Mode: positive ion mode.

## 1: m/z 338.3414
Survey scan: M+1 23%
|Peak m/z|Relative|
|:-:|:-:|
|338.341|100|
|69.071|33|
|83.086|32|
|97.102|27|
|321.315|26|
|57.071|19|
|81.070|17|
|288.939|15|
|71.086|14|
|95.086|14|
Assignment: Likely the lipid FA 22:1 amide (C22H43NO, [M+H]+). (p = 0.84). RT = 16.4 min Collision energy 35.
Peak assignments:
  m/z 338.341 C22H44NO+ precursor
  m/z 97.102 C7H13+
  m/z 95.086 C7H11+
  m/z 83.086 C6H11+
  m/z 81.070 C6H9+
  m/z 71.086 C5H11+
  m/z 69.071 C5H9+
  m/z 57.071 C4H9+

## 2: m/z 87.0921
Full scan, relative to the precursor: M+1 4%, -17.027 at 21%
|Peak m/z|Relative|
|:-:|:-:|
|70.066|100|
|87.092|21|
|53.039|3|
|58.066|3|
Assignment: Likely formula C4H10N2 ([M+H]+, ion C4H11N2+). (p = 0.85). RT = 16.2 min Collision energy 35.
Structure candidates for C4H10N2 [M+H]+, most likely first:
  2-methylprop-1-ene-1,1-diamine, CC(C)=C(N)N: 11%
  1-imino-2-methylpropan-2-amine, CC(C)(N)C=N: 4%
  but-3-ene-1,1-diamine, C=CCC(N)N: 4%
  2-(methylideneamino)propan-2-amine, C=NC(C)(C)N: 4%
  pyrrolidin-3-amine, NC1CCNC1: 3%
  none of these: 74%
Peak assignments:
  m/z 87.092 C4H11N2+ precursor
  m/z 70.066 C4H8N+ (loss of NH3)

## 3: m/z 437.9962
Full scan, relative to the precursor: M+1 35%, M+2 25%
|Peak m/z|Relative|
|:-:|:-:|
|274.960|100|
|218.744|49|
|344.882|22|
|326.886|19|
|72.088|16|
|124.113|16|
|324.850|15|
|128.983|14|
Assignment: Likely inorganic or metal-containing ion. (p = 0.65). RT = 16.4 min Collision energy 35.

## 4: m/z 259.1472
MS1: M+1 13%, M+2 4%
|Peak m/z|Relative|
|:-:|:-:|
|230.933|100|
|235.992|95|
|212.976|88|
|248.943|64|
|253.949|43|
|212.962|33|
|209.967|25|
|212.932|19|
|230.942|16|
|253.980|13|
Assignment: Likely inorganic or metal-containing ion. (p = 0.80). RT = 16.3 min Collision energy 35.

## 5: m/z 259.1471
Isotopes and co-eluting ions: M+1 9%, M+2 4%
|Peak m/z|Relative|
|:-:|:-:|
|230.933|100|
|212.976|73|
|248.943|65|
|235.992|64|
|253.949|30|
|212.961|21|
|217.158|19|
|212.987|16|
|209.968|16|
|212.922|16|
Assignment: Likely inorganic or metal-containing ion. (p = 0.80). RT = 16.1 min Collision energy 35.

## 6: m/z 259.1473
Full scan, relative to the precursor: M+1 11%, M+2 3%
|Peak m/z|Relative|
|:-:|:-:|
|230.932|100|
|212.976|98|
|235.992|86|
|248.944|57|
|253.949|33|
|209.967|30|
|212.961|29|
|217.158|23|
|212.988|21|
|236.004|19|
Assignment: Likely inorganic or metal-containing ion. (p = 0.80). RT = 16.5 min Collision energy 35.

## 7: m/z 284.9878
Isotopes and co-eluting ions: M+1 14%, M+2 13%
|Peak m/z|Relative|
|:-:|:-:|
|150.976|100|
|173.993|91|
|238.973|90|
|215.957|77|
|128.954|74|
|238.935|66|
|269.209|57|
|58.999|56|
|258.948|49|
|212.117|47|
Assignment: Likely inorganic or metal-containing ion. A better scan would help confirm this. (p = 0.78). RT = 16.5 min Collision energy 35.

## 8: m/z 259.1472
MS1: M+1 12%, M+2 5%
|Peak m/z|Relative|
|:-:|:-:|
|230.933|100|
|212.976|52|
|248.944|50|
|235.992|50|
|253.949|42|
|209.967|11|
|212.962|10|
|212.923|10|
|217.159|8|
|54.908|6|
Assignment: Likely inorganic or metal-containing ion. (p = 0.80). RT = 15.9 min Collision energy 35.

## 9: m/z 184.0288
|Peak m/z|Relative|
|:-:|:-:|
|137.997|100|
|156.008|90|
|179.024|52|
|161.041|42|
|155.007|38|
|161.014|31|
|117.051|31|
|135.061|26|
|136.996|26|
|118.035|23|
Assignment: Likely iron adduct ion: FeC6H12N2O+. (p = 0.80) The spectrum may be mixed. RT = 16.1 min Collision energy 35.

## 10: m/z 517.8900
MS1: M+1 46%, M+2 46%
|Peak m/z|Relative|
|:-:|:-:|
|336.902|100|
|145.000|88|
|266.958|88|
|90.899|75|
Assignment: Likely inorganic or metal-containing ion. (p = 0.65). RT = 16.4 min Collision energy 35.

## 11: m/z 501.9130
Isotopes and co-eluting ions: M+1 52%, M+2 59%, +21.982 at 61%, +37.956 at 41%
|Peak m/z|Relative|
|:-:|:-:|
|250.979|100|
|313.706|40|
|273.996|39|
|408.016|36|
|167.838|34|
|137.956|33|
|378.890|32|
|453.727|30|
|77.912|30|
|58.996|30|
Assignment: Likely inorganic or metal-containing ion. (p = 0.65). RT = 15.9 min Collision energy 35.

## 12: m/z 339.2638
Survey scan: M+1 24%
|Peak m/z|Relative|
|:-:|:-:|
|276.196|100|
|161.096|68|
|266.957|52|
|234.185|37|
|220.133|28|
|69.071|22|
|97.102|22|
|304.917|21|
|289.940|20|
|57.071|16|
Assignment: Fragments with one fitting formula: 97.102 C7H13+. No formula scored well. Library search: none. RT = 16.3 min Collision energy 35.

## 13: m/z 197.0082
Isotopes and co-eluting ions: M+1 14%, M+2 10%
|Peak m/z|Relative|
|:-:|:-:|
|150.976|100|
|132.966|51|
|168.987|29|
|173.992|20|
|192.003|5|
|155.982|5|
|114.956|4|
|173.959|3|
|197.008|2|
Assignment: Likely inorganic or metal-containing ion. (p = 0.80). RT = 16.1 min Collision energy 35.

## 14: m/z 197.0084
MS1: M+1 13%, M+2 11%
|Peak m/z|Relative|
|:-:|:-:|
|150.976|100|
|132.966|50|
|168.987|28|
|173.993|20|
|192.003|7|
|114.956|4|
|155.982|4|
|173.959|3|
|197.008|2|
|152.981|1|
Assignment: Likely inorganic or metal-containing ion. (p = 0.80). RT = 16.5 min Collision energy 35.

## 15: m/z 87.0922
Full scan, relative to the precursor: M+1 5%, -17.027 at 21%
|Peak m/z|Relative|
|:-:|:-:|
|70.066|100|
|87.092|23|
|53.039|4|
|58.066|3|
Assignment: Likely formula C4H10N2 ([M+H]+, ion C4H11N2+). (p = 0.87). RT = 16.5 min Collision energy 35.
Peak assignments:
  m/z 87.092 C4H11N2+ precursor
  m/z 70.066 C4H8N+ (loss of NH3)

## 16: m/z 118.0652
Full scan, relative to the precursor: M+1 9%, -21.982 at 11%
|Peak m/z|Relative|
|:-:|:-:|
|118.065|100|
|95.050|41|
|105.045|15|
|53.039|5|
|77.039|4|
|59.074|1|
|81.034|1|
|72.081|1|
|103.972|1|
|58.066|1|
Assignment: Ion formula probably C8H8N+. RT = 16.2 min Collision energy 35.

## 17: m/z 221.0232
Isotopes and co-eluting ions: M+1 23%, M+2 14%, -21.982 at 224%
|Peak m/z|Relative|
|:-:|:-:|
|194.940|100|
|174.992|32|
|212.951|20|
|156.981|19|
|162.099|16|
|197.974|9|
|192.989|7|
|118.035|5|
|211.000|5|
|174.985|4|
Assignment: Likely inorganic or metal-containing ion. (p = 0.80). RT = 16.4 min Collision energy 35.

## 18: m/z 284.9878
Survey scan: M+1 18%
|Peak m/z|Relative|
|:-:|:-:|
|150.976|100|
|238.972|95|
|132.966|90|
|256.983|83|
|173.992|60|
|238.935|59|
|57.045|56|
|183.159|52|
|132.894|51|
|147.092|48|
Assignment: Likely inorganic or metal-containing ion. (p = 0.65). RT = 16.3 min Collision energy 35.

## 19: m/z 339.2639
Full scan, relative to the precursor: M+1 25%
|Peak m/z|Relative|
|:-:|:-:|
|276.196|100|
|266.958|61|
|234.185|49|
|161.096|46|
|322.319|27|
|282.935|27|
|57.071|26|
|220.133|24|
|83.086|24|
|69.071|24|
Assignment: Fragments with one fitting formula: 83.086 C6H11+, 69.071 C5H9+. No formula scored well. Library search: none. RT = 16.1 min Collision energy 35.

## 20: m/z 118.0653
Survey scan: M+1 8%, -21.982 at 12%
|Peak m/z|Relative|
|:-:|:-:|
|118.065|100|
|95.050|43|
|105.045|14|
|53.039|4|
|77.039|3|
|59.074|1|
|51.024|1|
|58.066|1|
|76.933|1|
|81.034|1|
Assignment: Ion formula probably C8H8N+. RT = 16.4 min Collision energy 35.

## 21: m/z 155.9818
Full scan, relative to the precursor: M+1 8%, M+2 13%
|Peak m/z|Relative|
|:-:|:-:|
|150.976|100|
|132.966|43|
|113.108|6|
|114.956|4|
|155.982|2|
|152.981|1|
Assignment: Likely inorganic or metal-containing ion. (p = 0.80). RT = 16.0 min Collision energy 35.

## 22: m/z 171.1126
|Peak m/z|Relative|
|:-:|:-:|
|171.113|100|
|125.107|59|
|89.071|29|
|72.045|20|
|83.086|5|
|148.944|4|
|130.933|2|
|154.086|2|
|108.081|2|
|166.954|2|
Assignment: Likely formula C8H14N2O2 ([M+H]+, ion C8H15N2O2+). Likely class: Carboxylic acids and derivatives. (p = 0.83) The spectrum may be mixed. RT = 16.4 min Collision energy 35.
Peak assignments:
  m/z 171.113 C8H15N2O2+ precursor
  m/z 125.107 C7H13N2+ (loss of CH2O2)
  m/z 89.071 C3H9N2O+ (loss of C5H6O)
  m/z 83.086 C6H11+ (loss of C2H4N2O2)
  m/z 72.045 C3H6NO+ (loss of C5H9NO)

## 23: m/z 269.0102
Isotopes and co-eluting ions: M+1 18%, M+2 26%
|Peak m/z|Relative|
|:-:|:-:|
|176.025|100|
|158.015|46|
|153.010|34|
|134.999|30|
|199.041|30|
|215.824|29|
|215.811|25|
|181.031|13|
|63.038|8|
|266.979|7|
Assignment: Likely metal adduct ion. (p = 0.51). RT = 16.3 min Collision energy 35.

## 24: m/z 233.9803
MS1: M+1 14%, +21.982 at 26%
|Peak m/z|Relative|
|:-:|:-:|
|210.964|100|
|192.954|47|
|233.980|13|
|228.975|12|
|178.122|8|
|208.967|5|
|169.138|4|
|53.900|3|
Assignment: Likely inorganic or metal-containing ion. (p = 0.80). RT = 16.2 min Collision energy 35.

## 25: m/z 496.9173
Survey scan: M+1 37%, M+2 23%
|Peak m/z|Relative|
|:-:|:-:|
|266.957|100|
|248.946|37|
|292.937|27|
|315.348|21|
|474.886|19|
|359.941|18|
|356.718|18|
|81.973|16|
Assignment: Likely inorganic or metal-containing ion. (p = 0.80). RT = 16.3 min Collision energy 35.

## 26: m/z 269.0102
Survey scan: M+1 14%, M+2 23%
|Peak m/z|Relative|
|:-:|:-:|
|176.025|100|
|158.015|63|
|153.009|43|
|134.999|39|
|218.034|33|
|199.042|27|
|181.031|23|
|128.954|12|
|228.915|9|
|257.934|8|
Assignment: Likely metal adduct ion. (p = 0.51). RT = 16.1 min Collision energy 35.

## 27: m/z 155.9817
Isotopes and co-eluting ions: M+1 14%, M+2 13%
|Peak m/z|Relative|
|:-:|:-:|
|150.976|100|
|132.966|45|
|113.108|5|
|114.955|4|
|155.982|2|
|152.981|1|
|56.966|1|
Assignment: Likely inorganic or metal-containing ion. (p = 0.80). RT = 16.3 min Collision energy 35.

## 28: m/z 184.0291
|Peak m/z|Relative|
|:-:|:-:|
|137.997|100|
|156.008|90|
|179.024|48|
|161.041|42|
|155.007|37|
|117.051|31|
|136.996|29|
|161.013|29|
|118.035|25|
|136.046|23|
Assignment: Likely iron adduct ion: FeC6H12N2O+. (p = 0.80) The spectrum may be mixed. RT = 16.4 min Collision energy 35.

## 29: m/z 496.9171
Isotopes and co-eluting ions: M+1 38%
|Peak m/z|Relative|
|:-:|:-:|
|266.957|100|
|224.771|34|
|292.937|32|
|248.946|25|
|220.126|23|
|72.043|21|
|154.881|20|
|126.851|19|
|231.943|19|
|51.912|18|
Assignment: Likely inorganic or metal-containing ion. (p = 0.65). RT = 16.1 min Collision energy 35.

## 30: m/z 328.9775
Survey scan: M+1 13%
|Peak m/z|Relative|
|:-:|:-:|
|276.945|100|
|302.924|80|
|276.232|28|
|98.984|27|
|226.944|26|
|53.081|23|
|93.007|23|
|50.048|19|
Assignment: Likely inorganic or metal-containing ion. (p = 0.65). RT = 16.3 min Collision energy 35.

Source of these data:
MS platform: Q Exactive
Method: HILIC positive mode DDA
Treatment: unamended control (no labelled homarine)
Latitude and longitude as deposited: 48.15 N, 123.01 W
Material: marine particulate matter on filter
Time: 0 hours
Setting: Puget Sound seawater, 8 m depth, summer
Title: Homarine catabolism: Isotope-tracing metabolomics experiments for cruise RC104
